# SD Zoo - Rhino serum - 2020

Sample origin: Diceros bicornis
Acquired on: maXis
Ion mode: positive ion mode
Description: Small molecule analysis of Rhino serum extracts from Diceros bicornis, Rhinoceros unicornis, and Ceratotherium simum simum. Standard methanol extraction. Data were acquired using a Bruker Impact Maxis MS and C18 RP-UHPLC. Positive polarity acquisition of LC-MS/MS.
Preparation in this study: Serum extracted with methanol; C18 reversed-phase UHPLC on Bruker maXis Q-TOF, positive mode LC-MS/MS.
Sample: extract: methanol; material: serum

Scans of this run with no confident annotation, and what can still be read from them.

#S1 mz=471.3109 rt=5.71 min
119.0875:38; 133.1012:43 = C10H13+; 147.1176:75 = C11H15+; 159.1176:51 = C12H15+; 161.1327:44 = C12H17+; 173.1335:100 = C13H17+; 175.1492:54 = C13H19+; 187.1484:80 = C14H19+; 189.1635:37; 381.3162:38 = C27H41O+ (loss of C2H2O4)
Ion C29H43O5+, likely [M+H]+ of C29H42O5; structure open.

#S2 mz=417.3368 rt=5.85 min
119.0866:69 = C9H11+; 145.1013:57 = C11H13+; 159.1177:35 = C12H15+; 169.1020:52 = C13H13+; 225.1635:50; 251.1799:67; 253.1954:32; 381.3150:100; 382.3195:36; 399.3270:56 = C27H43O2+ (loss of H2O)
Ion formula C27H45O3+; adduct and structure open.

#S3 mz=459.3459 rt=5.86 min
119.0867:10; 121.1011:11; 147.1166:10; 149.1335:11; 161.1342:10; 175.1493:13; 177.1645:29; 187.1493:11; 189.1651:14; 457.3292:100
Tentative composition C29H47O4+.

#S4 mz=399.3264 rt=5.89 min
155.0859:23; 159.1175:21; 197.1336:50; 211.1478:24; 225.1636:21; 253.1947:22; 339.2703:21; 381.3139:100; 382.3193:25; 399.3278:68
Tentative composition C27H43O2+.

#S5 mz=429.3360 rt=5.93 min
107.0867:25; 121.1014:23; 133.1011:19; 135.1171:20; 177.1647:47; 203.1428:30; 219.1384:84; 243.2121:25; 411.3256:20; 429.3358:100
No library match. No formula scored well. Fragments with one fitting formula: 135.1171 C10H15+, 121.1014 C9H13+, 107.0867 C8H11+.

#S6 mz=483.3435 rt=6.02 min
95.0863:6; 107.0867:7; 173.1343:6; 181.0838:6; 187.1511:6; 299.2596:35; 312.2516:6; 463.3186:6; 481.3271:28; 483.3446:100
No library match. No formula scored well. Fragments with one fitting formula: 173.1343 C13H17+, 107.0867 C8H11+, 95.0863 C7H11+.

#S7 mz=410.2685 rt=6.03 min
105.0700:7 = C8H9+; 145.1002:13; 147.1162:7; 159.1182:8 = C12H15+; 187.1475:12; 189.1654:8 = C14H21+; 215.1812:8 = C16H23+; 238.2540:100 = C16H32N+; 239.2563:17; 256.2650:20 = C16H34NO+
Likely the lipid LPE O-14:1 (C19H40NO6P, [M+H]+).

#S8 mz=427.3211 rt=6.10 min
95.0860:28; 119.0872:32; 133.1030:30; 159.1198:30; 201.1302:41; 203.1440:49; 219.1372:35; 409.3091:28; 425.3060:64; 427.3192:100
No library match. No formula scored well. Fragments with one fitting formula: 95.0860 C7H11+.

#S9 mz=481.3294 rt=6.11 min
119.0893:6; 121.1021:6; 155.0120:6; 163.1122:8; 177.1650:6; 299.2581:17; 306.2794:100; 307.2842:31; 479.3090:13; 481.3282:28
Ion formula C29H46NaO4+; adduct and structure open. This ion alone may not settle the call.

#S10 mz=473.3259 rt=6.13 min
121.1022:9 = C9H13+; 135.1180:9 = C10H15+; 173.1319:10; 177.1647:100 = C13H21+; 178.1674:12; 187.1491:8 = C14H19+; 189.1645:9 = C14H21+; 219.1378:11; 233.1546:10 = C15H21O2+; 306.2784:10
Tentative composition C29H45O5+.

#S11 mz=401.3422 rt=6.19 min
107.0857:41 = C8H11+; 133.1021:35 = C10H13+; 145.1025:27 = C11H13+; 147.1176:39 = C11H15+; 159.1177:51 = C12H15+; 161.1335:37 = C12H17+; 199.1494:29 = C15H19+; 213.1644:40 = C16H21+; 383.3303:100; 401.3417:31 = precursor
Ion formula C27H45O2+; adduct and structure open.

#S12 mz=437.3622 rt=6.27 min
119.0880:16; 145.1021:27 = C11H13+; 149.1340:17 = C11H17+; 155.0117:17; 173.1329:19 = C13H17+; 199.1492:17 = C15H19+; 213.1658:18 = C16H21+; 255.2125:20; 383.3315:100 = C27H43O+ (loss of 3 H2O); 384.3346:27
[M+H]+ of C27H48O4; a weak lead is 5beta-cholestane-3alpha,7alpha,12alpha,26-tetrol, CC(CO)CCCC(C)C1CCC2C3C(O)CC4CC(O)CCC4(C)C3CC(O)C12C or something close to it.
Candidates for C27H48O4 [M+H]+, with the chance of each: Cholestane-3,7,12,25-tetrol, CC(CCCC(C)(C)O)C1CCC2C3C(O)CC4CC(O)CCC4(C)C3CC(O)C12C (14%); 5beta-cholestane-3alpha,7alpha,12alpha,26-tetrol, CC(CO)CCCC(C)C1CCC2C3C(O)CC4CC(O)CCC4(C)C3CC(O)C12C (13%); 5alpha-Cholestane-3alpha,7alpha,16alpha,26-tetrol, CC(CO)CCCC(C)C1C(O)CC2C3C(O)CC4CC(O)CCC4(C)C3CCC21C (5%); none of these (68%)

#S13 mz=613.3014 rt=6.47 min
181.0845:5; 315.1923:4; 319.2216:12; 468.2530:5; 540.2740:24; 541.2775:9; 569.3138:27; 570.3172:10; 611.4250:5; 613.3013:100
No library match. No formula scored well. Precursor loses CO2 to 569.3138.

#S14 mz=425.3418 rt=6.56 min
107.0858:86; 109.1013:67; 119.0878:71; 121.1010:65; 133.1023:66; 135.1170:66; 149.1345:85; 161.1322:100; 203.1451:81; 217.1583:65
Ion formula C29H45O2+; adduct and structure open. This scan alone may not settle the call.

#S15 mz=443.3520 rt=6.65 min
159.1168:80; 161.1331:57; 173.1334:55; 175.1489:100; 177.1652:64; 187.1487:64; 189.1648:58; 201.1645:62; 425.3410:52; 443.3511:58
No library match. No formula scored well. Fragments with one fitting formula: 173.1334 C13H17+, 161.1331 C12H17+.
